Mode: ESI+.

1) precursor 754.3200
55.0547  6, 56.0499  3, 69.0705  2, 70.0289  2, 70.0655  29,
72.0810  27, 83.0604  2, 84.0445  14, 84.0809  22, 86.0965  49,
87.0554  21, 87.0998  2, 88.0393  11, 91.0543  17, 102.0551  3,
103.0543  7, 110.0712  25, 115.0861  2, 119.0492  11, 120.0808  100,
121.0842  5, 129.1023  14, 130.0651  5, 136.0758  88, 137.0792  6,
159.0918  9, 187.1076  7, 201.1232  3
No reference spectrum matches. Tentative formulas, best first: C26H52N5O20+, score 0.11. By mass alone: 159.0918 C10H11N2+, 130.0651 C9H8N+, 120.0808 C8H10N+, 103.0543 C8H7+, 91.0543 C7H7+, 88.0393 C3H6NO2+, 87.0554 C3H7N2O+, 86.0965 C5H12N+, 84.0809 C5H10N+, 84.0445 C4H6NO+, 72.0810 C4H10N+, 70.0655 C4H8N+, 55.0547 C4H7+. Possible markers: 120.0808 (phenylalanine immonium), 91.0543 (benzyl or tropylium), 86.0965 (leucine or isoleucine immonium). RT 259 s.

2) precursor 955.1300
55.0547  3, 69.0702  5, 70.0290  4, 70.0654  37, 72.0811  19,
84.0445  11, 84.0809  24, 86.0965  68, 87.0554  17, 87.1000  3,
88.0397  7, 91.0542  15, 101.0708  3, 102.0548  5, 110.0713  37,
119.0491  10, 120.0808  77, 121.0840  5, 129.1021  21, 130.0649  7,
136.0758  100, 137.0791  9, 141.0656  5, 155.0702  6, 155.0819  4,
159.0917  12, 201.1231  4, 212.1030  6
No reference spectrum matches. No confident formula. By mass alone: 159.0917 C10H11N2+, 130.0649 C9H8N+, 120.0808 C8H10N+, 91.0542 C7H7+, 88.0397 C3H6NO2+, 87.0554 C3H7N2O+, 86.0965 C5H12N+, 84.0809 C5H10N+, 84.0445 C4H6NO+, 72.0811 C4H10N+, 70.0654 C4H8N+. Possible markers: 120.0808 (phenylalanine immonium), 86.0965 (leucine or isoleucine immonium), 84.0809 (lysine or pipecolate immonium). RT 266 s.

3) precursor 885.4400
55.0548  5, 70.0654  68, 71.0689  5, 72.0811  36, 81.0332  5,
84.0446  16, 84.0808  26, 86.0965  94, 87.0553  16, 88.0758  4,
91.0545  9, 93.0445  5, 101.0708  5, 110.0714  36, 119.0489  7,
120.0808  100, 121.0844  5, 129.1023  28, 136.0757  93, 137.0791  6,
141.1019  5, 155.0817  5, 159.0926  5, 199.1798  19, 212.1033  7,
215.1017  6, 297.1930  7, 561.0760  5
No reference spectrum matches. No confident formula. By mass alone: 120.0808 C8H10N+, 101.0708 C4H9N2O+, 91.0545 C7H7+, 87.0553 C3H7N2O+, 86.0965 C5H12N+, 84.0808 C5H10N+, 84.0446 C4H6NO+, 72.0811 C4H10N+, 70.0654 C4H8N+. Possible markers: 120.0808 (phenylalanine immonium), 86.0965 (leucine or isoleucine immonium), 84.0808 (lysine or pipecolate immonium). RT 273 s.

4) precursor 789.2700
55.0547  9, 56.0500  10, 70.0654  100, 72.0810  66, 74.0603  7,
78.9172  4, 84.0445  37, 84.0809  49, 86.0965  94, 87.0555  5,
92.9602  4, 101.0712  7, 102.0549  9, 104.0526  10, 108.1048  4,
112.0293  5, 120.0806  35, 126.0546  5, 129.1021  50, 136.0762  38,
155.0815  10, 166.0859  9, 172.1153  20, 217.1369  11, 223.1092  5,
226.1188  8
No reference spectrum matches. No confident formula. By mass alone: 136.0762 C8H10NO+, 120.0806 C8H10N+, 102.0549 C4H8NO2+, 101.0712 C4H9N2O+, 87.0555 C3H7N2O+, 86.0965 C5H12N+, 84.0809 C5H10N+, 84.0445 C4H6NO+, 74.0603 C3H8NO+, 72.0810 C4H10N+, 70.0654 C4H8N+, 56.0500 C3H6N+, 55.0547 C4H7+. Possible markers: 136.0762 (tyrosine immonium), 120.0806 (phenylalanine immonium), 86.0965 (leucine or isoleucine immonium). RT 244 s.

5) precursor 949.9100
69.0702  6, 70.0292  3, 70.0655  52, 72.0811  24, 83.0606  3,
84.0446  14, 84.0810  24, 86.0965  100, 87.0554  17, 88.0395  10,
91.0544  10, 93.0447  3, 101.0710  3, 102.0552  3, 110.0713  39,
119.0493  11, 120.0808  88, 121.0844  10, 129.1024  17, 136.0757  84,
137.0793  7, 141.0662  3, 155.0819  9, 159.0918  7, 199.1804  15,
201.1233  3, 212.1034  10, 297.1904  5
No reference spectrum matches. No confident formula. By mass alone: 159.0918 C10H11N2+, 129.1024 C6H13N2O+, 120.0808 C8H10N+, 91.0544 C7H7+, 88.0395 C3H6NO2+, 87.0554 C3H7N2O+, 86.0965 C5H12N+, 84.0810 C5H10N+, 84.0446 C4H6NO+, 72.0811 C4H10N+, 70.0655 C4H8N+, 69.0702 C5H9+. Possible markers: 120.0808 (phenylalanine immonium), 86.0965 (leucine or isoleucine immonium), 84.0810 (lysine or pipecolate immonium). RT 260 s.

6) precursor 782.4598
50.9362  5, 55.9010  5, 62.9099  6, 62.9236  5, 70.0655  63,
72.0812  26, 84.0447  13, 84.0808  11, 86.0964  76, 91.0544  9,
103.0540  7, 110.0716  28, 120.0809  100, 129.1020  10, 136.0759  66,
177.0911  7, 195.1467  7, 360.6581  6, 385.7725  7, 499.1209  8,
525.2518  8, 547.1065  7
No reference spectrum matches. No confident formula. By mass alone: 136.0759 C8H10NO+, 120.0809 C8H10N+, 103.0540 C8H7+, 91.0544 C7H7+, 86.0964 C5H12N+, 84.0808 C5H10N+, 84.0447 C4H6NO+, 72.0812 C4H10N+, 70.0655 C4H8N+. Possible markers: 136.0759 (tyrosine immonium), 120.0809 (phenylalanine immonium), 86.0964 (leucine or isoleucine immonium). RT 264 s.

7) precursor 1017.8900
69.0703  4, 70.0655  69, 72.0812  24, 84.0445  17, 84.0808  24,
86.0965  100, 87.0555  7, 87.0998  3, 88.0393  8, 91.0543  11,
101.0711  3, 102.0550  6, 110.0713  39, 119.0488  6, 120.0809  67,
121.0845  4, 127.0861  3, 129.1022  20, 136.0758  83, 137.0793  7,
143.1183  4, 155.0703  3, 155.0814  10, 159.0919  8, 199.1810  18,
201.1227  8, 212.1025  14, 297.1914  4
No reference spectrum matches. No confident formula. By mass alone: 159.0919 C10H11N2+, 120.0809 C8H10N+, 102.0550 C4H8NO2+, 91.0543 C7H7+, 88.0393 C3H6NO2+, 87.0555 C3H7N2O+, 86.0965 C5H12N+, 84.0808 C5H10N+, 84.0445 C4H6NO+, 72.0812 C4H10N+, 70.0655 C4H8N+. Possible markers: 120.0809 (phenylalanine immonium), 86.0965 (leucine or isoleucine immonium), 84.0808 (lysine or pipecolate immonium). RT 269 s.

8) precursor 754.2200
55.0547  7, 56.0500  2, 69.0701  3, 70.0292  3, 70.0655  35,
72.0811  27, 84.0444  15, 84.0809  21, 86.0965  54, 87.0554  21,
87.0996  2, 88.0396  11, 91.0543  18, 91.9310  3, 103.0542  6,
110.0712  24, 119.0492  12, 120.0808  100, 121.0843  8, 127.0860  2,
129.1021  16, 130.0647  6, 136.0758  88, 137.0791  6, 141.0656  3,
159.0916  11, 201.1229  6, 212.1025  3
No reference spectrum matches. No confident formula. By mass alone: 159.0916 C10H11N2+, 130.0647 C9H8N+, 120.0808 C8H10N+, 103.0542 C8H7+, 91.0543 C7H7+, 88.0396 C3H6NO2+, 87.0554 C3H7N2O+, 86.0965 C5H12N+, 84.0809 C5H10N+, 84.0444 C4H6NO+, 72.0811 C4H10N+, 70.0655 C4H8N+, 55.0547 C4H7+. Possible markers: 120.0808 (phenylalanine immonium), 91.0543 (benzyl or tropylium), 86.0965 (leucine or isoleucine immonium). RT 259 s.

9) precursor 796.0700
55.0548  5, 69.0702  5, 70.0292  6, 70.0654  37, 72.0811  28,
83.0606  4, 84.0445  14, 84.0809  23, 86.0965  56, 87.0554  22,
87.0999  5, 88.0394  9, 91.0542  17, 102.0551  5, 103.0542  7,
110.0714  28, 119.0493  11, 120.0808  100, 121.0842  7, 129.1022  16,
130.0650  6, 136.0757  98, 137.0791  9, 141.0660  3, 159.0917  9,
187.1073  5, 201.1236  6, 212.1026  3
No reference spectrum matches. No confident formula. By mass alone: 159.0917 C10H11N2+, 130.0650 C9H8N+, 120.0808 C8H10N+, 103.0542 C8H7+, 91.0542 C7H7+, 88.0394 C3H6NO2+, 87.0554 C3H7N2O+, 86.0965 C5H12N+, 84.0809 C5H10N+, 84.0445 C4H6NO+, 72.0811 C4H10N+, 70.0654 C4H8N+, 70.0292 C3H4NO+, 69.0702 C5H9+. Possible markers: 120.0808 (phenylalanine immonium), 91.0542 (benzyl or tropylium), 86.0965 (leucine or isoleucine immonium). RT 253 s.

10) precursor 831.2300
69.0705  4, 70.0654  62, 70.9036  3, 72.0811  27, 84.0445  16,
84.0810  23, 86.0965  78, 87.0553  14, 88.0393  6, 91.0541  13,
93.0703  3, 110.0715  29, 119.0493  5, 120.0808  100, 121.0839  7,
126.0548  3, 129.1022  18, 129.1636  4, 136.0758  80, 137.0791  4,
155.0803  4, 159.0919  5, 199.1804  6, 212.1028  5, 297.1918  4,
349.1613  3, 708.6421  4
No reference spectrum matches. No confident formula. By mass alone: 159.0919 C10H11N2+, 120.0808 C8H10N+, 91.0541 C7H7+, 88.0393 C3H6NO2+, 87.0553 C3H7N2O+, 86.0965 C5H12N+, 84.0810 C5H10N+, 84.0445 C4H6NO+, 72.0811 C4H10N+, 70.0654 C4H8N+. Possible markers: 120.0808 (phenylalanine immonium), 86.0965 (leucine or isoleucine immonium), 84.0810 (lysine or pipecolate immonium). RT 264 s.

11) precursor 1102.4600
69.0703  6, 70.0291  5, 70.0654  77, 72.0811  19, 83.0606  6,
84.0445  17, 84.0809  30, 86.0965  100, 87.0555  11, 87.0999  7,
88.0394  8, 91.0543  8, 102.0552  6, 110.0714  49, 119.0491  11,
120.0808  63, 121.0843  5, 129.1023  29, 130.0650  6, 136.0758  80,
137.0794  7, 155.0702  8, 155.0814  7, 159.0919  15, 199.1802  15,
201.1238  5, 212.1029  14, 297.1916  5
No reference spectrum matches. No confident formula. By mass alone: 159.0919 C10H11N2+, 130.0650 C9H8N+, 120.0808 C8H10N+, 102.0552 C4H8NO2+, 91.0543 C7H7+, 88.0394 C3H6NO2+, 87.0555 C3H7N2O+, 86.0965 C5H12N+, 84.0809 C5H10N+, 84.0445 C4H6NO+, 83.0606 C4H7N2+, 72.0811 C4H10N+, 70.0654 C4H8N+, 70.0291 C3H4NO+, 69.0703 C5H9+. Possible markers: 120.0808 (phenylalanine immonium), 86.0965 (leucine or isoleucine immonium), 84.0809 (lysine or pipecolate immonium). RT 268 s.

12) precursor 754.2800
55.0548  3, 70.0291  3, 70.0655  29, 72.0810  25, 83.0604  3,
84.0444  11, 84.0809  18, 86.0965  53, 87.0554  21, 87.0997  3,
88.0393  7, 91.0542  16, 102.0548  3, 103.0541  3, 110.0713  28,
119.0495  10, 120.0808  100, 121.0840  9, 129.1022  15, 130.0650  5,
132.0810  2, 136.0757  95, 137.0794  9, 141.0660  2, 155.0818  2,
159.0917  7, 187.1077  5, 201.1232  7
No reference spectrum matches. No confident formula. By mass alone: 159.0917 C10H11N2+, 130.0650 C9H8N+, 120.0808 C8H10N+, 91.0542 C7H7+, 88.0393 C3H6NO2+, 87.0554 C3H7N2O+, 86.0965 C5H12N+, 84.0809 C5H10N+, 84.0444 C4H6NO+, 72.0810 C4H10N+, 70.0655 C4H8N+. Possible markers: 120.0808 (phenylalanine immonium), 91.0542 (benzyl or tropylium), 86.0965 (leucine or isoleucine immonium). RT 258 s.

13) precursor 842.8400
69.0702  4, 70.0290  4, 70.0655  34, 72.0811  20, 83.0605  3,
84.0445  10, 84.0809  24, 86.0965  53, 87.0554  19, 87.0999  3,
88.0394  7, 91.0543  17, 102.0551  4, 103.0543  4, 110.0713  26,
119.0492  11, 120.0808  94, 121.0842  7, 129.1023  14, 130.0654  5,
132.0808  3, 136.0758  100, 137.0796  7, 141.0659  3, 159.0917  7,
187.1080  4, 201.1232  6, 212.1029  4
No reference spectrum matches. No confident formula. By mass alone: 159.0917 C10H11N2+, 130.0654 C9H8N+, 120.0808 C8H10N+, 91.0543 C7H7+, 88.0394 C3H6NO2+, 87.0554 C3H7N2O+, 86.0965 C5H12N+, 84.0809 C5H10N+, 84.0445 C4H6NO+, 72.0811 C4H10N+, 70.0655 C4H8N+. Possible markers: 120.0808 (phenylalanine immonium), 91.0543 (benzyl or tropylium), 86.0965 (leucine or isoleucine immonium). RT 251 s.

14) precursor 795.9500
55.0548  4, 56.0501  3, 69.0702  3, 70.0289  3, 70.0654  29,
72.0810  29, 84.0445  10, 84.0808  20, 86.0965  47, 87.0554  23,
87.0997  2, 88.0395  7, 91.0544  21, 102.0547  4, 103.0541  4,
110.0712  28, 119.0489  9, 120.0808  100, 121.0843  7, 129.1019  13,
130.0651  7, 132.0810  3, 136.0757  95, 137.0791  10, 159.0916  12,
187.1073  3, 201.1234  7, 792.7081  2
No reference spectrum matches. No confident formula. By mass alone: 159.0916 C10H11N2+, 130.0651 C9H8N+, 120.0808 C8H10N+, 91.0544 C7H7+, 88.0395 C3H6NO2+, 87.0554 C3H7N2O+, 86.0965 C5H12N+, 84.0808 C5H10N+, 84.0445 C4H6NO+, 72.0810 C4H10N+, 70.0654 C4H8N+. Possible markers: 120.0808 (phenylalanine immonium), 91.0544 (benzyl or tropylium), 86.0965 (leucine or isoleucine immonium). RT 276 s.

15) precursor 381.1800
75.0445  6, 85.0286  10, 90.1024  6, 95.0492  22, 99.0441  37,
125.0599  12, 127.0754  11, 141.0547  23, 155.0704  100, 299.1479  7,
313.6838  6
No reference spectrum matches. No confident formula. By mass alone: 125.0599 C7H9O2+, 90.1024 C3H12N3+, 85.0286 C4H5O2+, 75.0445 C3H7O2+. RT 260 s.

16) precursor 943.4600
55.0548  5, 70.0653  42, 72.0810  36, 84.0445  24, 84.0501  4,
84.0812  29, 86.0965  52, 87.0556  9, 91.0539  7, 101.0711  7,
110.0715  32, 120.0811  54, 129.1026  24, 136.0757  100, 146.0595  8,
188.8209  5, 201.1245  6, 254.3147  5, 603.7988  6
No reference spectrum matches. No confident formula. By mass alone: 129.1026 C6H13N2O+, 120.0811 C8H10N+, 101.0711 C4H9N2O+, 91.0539 C7H7+, 87.0556 C3H7N2O+, 86.0965 C5H12N+, 84.0812 C5H10N+, 84.0445 C4H6NO+, 72.0810 C4H10N+, 70.0653 C4H8N+, 55.0548 C4H7+. Possible markers: 120.0811 (phenylalanine immonium), 86.0965 (leucine or isoleucine immonium), 84.0812 (lysine or pipecolate immonium). RT 258 s.

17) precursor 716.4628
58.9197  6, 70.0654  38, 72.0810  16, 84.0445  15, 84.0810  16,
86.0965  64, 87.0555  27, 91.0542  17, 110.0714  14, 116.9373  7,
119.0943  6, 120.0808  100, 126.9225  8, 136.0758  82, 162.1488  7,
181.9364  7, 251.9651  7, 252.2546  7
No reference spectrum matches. No confident formula. By mass alone: 162.1488 C8H20NO2+, 120.0808 C8H10N+, 91.0542 C7H7+, 87.0555 C3H7N2O+, 86.0965 C5H12N+, 84.0810 C5H10N+, 84.0445 C4H6NO+, 72.0810 C4H10N+, 70.0654 C4H8N+. Possible markers: 120.0808 (phenylalanine immonium), 91.0542 (benzyl or tropylium), 86.0965 (leucine or isoleucine immonium). RT 277 s.

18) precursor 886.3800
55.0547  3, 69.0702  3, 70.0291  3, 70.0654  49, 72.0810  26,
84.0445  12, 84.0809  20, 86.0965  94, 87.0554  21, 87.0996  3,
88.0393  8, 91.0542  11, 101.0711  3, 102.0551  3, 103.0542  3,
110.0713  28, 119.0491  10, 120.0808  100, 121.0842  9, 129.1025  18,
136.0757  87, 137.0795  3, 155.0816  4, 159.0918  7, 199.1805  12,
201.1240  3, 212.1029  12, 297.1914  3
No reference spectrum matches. No confident formula. By mass alone: 159.0918 C10H11N2+, 129.1025 C6H13N2O+, 120.0808 C8H10N+, 91.0542 C7H7+, 88.0393 C3H6NO2+, 87.0554 C3H7N2O+, 86.0965 C5H12N+, 84.0809 C5H10N+, 84.0445 C4H6NO+, 72.0810 C4H10N+, 70.0654 C4H8N+. Possible markers: 120.0808 (phenylalanine immonium), 86.0965 (leucine or isoleucine immonium), 84.0809 (lysine or pipecolate immonium). RT 258 s.

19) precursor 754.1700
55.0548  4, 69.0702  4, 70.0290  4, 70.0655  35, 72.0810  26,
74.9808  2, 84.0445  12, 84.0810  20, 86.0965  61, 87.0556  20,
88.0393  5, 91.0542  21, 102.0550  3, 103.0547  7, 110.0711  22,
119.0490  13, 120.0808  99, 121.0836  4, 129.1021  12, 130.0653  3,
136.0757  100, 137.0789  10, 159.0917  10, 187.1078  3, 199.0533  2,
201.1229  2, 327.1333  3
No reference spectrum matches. No confident formula. By mass alone: 159.0917 C10H11N2+, 120.0808 C8H10N+, 110.0711 C5H8N3+, 103.0547 C8H7+, 91.0542 C7H7+, 88.0393 C3H6NO2+, 87.0556 C3H7N2O+, 86.0965 C5H12N+, 84.0810 C5H10N+, 84.0445 C4H6NO+, 72.0810 C4H10N+, 70.0655 C4H8N+. Possible markers: 120.0808 (phenylalanine immonium), 110.0711 (histidine immonium), 91.0542 (benzyl or tropylium). RT 269 s.

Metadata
Organism or sample type: Homo sapiens
Mass spectrometer: Q Exactive
Preparation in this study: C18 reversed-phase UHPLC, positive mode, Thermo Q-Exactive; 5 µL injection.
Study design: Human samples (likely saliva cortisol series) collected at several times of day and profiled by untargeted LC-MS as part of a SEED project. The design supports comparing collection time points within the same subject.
Run details: time: 16:00; method: C18 reversed-phase, positive mode, Q Exactive
Title: SEED - - part 1 Jan 2018
